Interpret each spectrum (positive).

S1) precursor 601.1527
82.0725,5  137.0586,6[C8H9O2+]  181.0463,5[C7H10NaO4+]  195.0560,5  235.0249,5[C11H7O6+]  271.0571,41  272.0649,10  273.0287,6  273.1458,5  293.0612,7  345.0284,9  345.0595,7  351.1205,6  363.0407,13  433.1143,13[C21H21O10+ (loss of C6H9NaO4)]  441.1511,8  443.9829,6  525.0853,8  579.1607,9  580.1791,7  598.3382,6  601.1520,100[C27H30NaO14+ precursor]
Assignment: Tentative composition C27H30NaO14+. Retention time: 2.7 min.

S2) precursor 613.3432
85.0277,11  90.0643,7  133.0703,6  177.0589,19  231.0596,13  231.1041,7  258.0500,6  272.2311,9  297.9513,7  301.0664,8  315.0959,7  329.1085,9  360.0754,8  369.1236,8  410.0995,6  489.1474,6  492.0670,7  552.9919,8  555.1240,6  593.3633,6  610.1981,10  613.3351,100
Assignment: Tentative composition C26H54NaO14+. This ion alone may not settle the call. Retention time: 2.5 min.

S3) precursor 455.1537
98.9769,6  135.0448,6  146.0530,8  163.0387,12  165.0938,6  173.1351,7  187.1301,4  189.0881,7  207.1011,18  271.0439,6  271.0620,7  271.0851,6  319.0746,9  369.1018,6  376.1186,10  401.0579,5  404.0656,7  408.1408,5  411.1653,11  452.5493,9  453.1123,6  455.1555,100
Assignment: Precursor loses CO2 to 411.1653. Retention time: 2.6 min.

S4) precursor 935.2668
187.0584,5[C8H11O5+]  192.0124,5  219.0184,5  286.0480,12  286.0770,5  291.0286,6  298.3392,5  301.0706,100[C16H13O6+]  302.0739,18  317.0668,5[C16H13O7+]  342.0081,5  357.0315,12  375.0421,13  393.0522,7  463.1243,28  464.1237,6  464.1644,4  609.1769,17[C28H33O15+]  665.1528,37  665.6607,5  666.1430,7  667.1686,12
Assignment: Tentative composition C39H51O26+. Retention time: 2.8 min.

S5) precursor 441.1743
107.0276,1  107.0994,2  176.0736,2  188.0500,1  201.0385,2[C8H9O6+]  237.1542,1  287.0357,2[C9H12NaO9+ (loss of C10H18O)]  289.0493,2[C9H14NaO9+ (loss of C10H16O)]  302.1472,2  309.0858,1  318.1315,1  337.1423,1  346.1115,1  358.0962,1  397.1847,12[C18H30NaO8+ (loss of CO2)]  398.1913,1  400.0247,2  408.0582,2  419.7783,2  423.1609,6[C19H28NaO9+ (loss of H2O)]  434.1664,2  441.1729,100[C19H30NaO10+ precursor]
Assignment: Tentative composition C19H30NaO10+. This scan alone may not settle the call. Retention time: 2.6 min.

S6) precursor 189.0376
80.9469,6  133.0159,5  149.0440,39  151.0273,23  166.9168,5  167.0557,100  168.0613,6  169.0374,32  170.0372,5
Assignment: Likely siloxane background ion. Retention time: 2.4 min.

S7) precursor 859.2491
97.0338,6  145.0529,14  153.0178,12[C7H5O4+]  165.0577,6  177.0553,25[C10H9O3+]  195.0281,6[C9H7O5+]  249.0669,7  261.0356,10  303.0819,100  304.0922,16  345.0963,8[C18H17O7+]  395.1065,6[C29H15O2+]  401.0624,7[C23H13O7+]  431.1411,14  449.1453,12  458.2125,7  463.1165,7[C29H19O6+]  465.1422,17[C15H29O16+]  473.1689,6  508.0827,7  551.1349,24[C25H27O14+]  680.2348,8
Assignment: Ion C37H47O23+, likely [M+H]+ of C37H46O23; structure open. Likely class: Flavonoids. Retention time: 2.5 min.
Possible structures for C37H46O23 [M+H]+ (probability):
  COc1ccc(C2CC(=O)c3c(O)cc(OC4OC(COC5OC(C)C(O)C(O)C5O)C(O)C(O)C4OC4OC(COC(=O)CC(=O)O)C(O)C(O)C4O)cc3O2)cc1O (in silico), p=13%
  none of these, p=87%

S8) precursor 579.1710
85.0295,2  177.0555,7[C10H9O3+]  247.9357,2  271.0593,100[C15H11O5+]  272.0648,9  273.0797,2  433.1128,69[C21H21O10+ (loss of C6H10O4)]  434.1113,15  435.1095,4  484.1001,3  535.0776,2  579.1738,27[C27H31O14+ precursor]
Assignment: Tentatively Isorhoifolin, CC1OC(OCC2OC(Oc3cc(O)c4c(=O)cc(-c5ccc(O)cc5)oc4c3)C(O)C(O)C2O)C(O)C(O)C1O or a related isomer (C27H30O14, [M+H]+). Retention time: 2.7 min.
Possible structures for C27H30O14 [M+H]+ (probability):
  Isorhoifolin, CC1OC(OCC2OC(Oc3cc(O)c4c(=O)cc(-c5ccc(O)cc5)oc4c3)C(O)C(O)C2O)C(O)C(O)C1O, p=66%
  none of these, p=34%

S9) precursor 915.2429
103.0374,8[C4H7O3+]  127.0405,24  145.0510,22  187.0616,7  247.9333,5  248.9164,8  271.0811,13[C12H15O7+]  289.0868,5[C19H13O3+]  299.9301,5  300.9367,5  303.0491,100[C15H11O7+]  304.0497,9  307.1047,6  321.9269,7  433.1368,7  434.1429,6  442.1866,4  451.9469,5  545.9576,5  677.9810,8  753.2021,13  790.0098,6
Assignment: Tentative composition C39H47O25+. Retention time: 2.6 min.

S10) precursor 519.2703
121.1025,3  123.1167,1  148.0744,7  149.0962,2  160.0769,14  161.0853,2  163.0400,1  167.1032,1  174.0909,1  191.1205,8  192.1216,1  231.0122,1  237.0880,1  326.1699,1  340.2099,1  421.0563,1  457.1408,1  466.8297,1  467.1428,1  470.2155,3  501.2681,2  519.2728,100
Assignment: Tentative composition C27H39N2O8+. This scan alone may not settle the call. Retention time: 2.6 min.

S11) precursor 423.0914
139.1133,4  158.0785,7  167.0295,4[C6H8NaO4+]  175.0344,15[C8H8NaO3+]  185.0247,6  187.0279,6  219.0187,6  227.0520,10  271.0245,4  319.0229,2  337.0994,7  340.0377,3  347.0750,4  379.0997,20[C16H20NaO9+ (loss of CO2)]  380.1182,5  396.0628,4  421.1945,5  423.0905,100[C17H20NaO11+ precursor]
Assignment: Tentative composition C17H20NaO11+. This scan alone may not settle the call. Retention time: 2.5 min.

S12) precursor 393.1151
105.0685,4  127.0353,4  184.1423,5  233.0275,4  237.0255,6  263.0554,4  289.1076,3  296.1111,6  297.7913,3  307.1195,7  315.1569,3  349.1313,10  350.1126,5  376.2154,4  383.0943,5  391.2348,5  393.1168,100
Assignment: Ion formula C17H22NaO9+; adduct and structure open. This ion alone may not settle the call. Retention time: 2.6 min.

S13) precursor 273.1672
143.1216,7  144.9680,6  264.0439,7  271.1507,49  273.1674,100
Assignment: Ion formula C12H26NaO5+; adduct and structure open. This ion alone may not settle the call. Retention time: 2.3 min.

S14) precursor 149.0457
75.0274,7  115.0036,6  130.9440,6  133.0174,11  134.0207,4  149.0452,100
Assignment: Tentative composition C5H9O5+. This scan alone may not settle the call. Retention time: 2.4 min.

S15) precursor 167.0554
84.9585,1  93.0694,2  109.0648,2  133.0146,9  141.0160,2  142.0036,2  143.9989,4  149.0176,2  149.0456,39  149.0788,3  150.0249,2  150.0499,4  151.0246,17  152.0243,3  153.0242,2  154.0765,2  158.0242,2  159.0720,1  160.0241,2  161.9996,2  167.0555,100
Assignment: Tentative composition C5H11O6+. This scan alone may not settle the call. Retention time: 2.4 min.

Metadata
Organism: Citrus sinensis
Instrument: maXis 4G
Sample: extract: ethanol (100%); material: leaf
Title: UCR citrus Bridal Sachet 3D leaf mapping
